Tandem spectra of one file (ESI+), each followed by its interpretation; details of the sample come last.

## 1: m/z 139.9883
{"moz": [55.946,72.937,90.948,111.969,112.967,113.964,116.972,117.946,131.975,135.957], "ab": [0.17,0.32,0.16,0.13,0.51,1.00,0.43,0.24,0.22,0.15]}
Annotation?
Reads as inorganic or metal-containing ion. tR 8.3 min.

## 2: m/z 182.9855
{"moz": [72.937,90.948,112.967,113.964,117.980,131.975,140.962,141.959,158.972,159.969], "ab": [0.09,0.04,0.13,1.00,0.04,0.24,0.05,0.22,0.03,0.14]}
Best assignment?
Reads as inorganic or metal-containing ion. tR 8.3 min.

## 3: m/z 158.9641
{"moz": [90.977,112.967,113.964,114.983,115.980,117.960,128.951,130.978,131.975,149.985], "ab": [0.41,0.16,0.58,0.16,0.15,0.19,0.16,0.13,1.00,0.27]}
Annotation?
Reads as inorganic or metal-containing ion. This scan alone may not settle the call. tR 8.3 min.
